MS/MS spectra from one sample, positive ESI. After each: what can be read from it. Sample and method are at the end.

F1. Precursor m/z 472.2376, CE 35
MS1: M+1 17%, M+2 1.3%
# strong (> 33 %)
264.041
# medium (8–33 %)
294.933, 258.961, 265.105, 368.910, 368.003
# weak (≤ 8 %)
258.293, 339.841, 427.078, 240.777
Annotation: Unknown. RT = 23.1 min

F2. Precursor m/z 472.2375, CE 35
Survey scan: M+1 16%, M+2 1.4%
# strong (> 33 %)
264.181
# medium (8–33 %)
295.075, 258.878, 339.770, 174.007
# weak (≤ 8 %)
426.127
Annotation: Unknown. RT = 23.3 min

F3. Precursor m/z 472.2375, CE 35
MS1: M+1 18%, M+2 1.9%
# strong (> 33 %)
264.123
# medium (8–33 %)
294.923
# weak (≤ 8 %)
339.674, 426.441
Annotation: Candidate ion formulas, none certain: C23H40NO5P2+ 0.18. RT = 23.5 min

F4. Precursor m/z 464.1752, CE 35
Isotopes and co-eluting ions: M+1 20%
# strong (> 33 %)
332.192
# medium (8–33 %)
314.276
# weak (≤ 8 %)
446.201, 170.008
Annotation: No annotation. RT = 23.6 min

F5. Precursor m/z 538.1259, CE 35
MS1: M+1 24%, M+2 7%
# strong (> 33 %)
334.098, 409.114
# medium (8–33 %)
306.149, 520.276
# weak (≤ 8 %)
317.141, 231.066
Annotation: Candidate ion formulas, none certain: C27H25NO9P+ 0.32. RT = 23.6 min

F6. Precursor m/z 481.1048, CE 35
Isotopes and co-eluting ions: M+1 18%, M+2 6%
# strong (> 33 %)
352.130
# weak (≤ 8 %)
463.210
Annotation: Candidate ion formulas, none certain: C25H22FN2O3S2+ 0.45. RT = 23.9 min

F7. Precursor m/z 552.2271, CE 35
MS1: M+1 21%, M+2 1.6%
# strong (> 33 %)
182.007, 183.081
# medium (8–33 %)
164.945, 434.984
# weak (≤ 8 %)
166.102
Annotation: Candidate ion formulas, none certain: C31H33F3N3OS+ 0.34. RT = 23.9 min

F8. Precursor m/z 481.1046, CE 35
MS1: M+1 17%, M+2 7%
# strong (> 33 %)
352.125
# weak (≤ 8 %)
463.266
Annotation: Candidate ion formulas, none certain: C16H25N4O9S2+ 0.10. RT = 24.1 min

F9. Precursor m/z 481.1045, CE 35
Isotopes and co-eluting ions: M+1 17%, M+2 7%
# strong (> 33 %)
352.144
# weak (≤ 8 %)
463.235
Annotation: Candidate ion formulas, none certain: C19H26KN2O8S+ 0.09. RT = 24.1 min

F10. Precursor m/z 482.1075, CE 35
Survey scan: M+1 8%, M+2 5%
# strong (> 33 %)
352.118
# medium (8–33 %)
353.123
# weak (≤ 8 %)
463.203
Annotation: Candidate ion formulas, none certain: C16H24N3O12S+ 0.19. RT = 24.3 min

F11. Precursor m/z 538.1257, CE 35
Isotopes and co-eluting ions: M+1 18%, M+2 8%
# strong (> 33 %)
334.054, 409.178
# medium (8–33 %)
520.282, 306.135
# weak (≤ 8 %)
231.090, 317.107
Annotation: Candidate ion formulas, none certain: C21H29KN3O9S+ 0.22. RT = 24.3 min

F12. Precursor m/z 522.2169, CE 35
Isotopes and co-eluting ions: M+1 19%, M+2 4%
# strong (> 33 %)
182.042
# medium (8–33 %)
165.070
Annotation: Candidate ion formulas, none certain: C22H36NO13+ 0.51. If right, neutral C22H32O13, [M+NH4]+. RT = 24.3 min

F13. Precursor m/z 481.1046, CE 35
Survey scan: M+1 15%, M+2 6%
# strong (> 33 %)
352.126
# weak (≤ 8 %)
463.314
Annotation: Candidate ion formulas, none certain: C25H24F2KO3S+ 0.13. RT = 24.3 min

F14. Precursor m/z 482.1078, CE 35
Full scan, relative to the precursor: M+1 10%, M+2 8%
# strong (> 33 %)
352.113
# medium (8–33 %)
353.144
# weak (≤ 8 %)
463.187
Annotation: Candidate ion formulas, none certain: C16H24N3O12S+ 0.19. RT = 24.4 min

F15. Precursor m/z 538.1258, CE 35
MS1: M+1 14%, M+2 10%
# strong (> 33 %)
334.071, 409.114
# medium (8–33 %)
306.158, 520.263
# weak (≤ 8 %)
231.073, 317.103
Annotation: Candidate ion formulas, none certain: C21H29KN3O9S+ 0.27. RT = 24.4 min

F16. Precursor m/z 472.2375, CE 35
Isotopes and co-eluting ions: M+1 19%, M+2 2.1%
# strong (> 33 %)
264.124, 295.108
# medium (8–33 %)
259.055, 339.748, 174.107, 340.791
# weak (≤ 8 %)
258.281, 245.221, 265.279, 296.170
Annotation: Candidate ion formulas, none certain: C23H38NO7S+ 0.13. RT = 24.6 min

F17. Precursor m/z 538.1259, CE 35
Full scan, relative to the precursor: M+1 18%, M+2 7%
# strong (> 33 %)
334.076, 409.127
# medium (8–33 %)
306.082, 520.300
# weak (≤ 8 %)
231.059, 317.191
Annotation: Candidate ion formulas, none certain: C27H25NO9P+ 0.26. RT = 24.6 min

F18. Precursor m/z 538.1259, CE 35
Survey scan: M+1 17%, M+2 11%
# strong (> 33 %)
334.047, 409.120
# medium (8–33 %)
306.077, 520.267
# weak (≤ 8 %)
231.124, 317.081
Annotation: Candidate ion formulas, none certain: C27H25NO9P+ 0.08. RT = 24.9 min

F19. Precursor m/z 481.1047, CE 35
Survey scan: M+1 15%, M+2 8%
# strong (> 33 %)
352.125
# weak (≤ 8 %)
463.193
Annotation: Candidate ion formulas, none certain: C13H26N2O15P+ 0.23. RT = 24.9 min

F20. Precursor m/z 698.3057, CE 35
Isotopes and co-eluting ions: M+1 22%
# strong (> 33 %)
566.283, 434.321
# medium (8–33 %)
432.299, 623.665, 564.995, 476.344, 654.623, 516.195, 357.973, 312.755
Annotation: Candidate ion formulas, none certain: C30H54NO13P2+ 0.22. RT = 25.2 min

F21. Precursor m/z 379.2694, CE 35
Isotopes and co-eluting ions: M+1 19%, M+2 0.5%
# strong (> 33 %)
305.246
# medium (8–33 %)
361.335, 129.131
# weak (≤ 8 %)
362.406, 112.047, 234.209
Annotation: Candidate ion formulas, none certain: C20H35N4O3+ 0.08. RT = 25.4 min

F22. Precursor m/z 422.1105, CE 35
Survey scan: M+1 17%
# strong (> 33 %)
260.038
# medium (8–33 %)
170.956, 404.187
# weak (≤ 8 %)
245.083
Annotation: Candidate ion formulas, none certain: C18H21N3O7P+ 0.70. If right, neutral C18H20N3O7P, [M+H]+. RT = 25.6 min

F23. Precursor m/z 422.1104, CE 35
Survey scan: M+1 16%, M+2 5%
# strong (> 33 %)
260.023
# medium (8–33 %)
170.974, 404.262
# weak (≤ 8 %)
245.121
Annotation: Candidate ion formulas, none certain: C16H24NO10S+ 0.22. RT = 25.6 min

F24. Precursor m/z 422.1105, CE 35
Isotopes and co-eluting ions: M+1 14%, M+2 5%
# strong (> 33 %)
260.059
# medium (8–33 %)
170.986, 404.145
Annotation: Mass differences fit C6H10O5 to 260.059. Candidate ion formulas, none certain: C18H21N3O7P+ 0.64. If right, neutral C18H20N3O7P, [M+H]+. RT = 25.6 min

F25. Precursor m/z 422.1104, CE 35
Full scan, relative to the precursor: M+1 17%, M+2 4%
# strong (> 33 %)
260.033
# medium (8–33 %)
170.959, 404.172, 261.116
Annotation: No annotation. RT = 25.7 min

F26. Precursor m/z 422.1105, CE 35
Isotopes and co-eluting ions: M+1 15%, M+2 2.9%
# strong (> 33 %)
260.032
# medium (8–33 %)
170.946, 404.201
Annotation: Candidate ion formulas, none certain: C16H24NO10S+ 0.55. RT = 25.7 min

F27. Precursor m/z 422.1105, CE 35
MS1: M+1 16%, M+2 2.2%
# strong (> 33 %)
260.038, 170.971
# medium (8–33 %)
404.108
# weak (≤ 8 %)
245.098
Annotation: Candidate ion formulas, none certain: C14H27NNaO8P2+ 0.26. RT = 25.7 min

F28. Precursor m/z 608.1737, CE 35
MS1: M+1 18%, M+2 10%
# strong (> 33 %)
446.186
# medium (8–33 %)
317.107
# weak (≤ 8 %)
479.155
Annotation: Candidate ion formulas, none certain: C24H35NO15P+ 0.16. RT = 25.8 min

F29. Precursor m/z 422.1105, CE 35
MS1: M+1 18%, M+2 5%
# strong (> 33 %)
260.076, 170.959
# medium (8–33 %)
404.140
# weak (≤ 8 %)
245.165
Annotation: Candidate ion formulas, none certain: C18H21N3O7P+ 0.78. If right, neutral C18H20N3O7P, [M+H]+. Under C18H21N3O7P+: fragment formulas: 245.165 C15H21N2O+, 170.959 C4N2O4P+. RT = 25.8 min

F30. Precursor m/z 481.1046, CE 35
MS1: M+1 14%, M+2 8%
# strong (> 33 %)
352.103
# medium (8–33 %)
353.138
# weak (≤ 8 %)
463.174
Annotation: Candidate ion formulas, none certain: C25H22FN2O3S2+ 0.47. RT = 25.9 min

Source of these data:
Listed for the study as a whole: Petroselinum crispum, blank sample
Acquired on: LTQ-FT (Thermo Fisher Scientific)
Sample metadata: organism: Petroselinum crispum; tissue: root; treatment: cultivation shelf grown; cultivar: Paramount
Dataset: LC-MS analysis of parsley
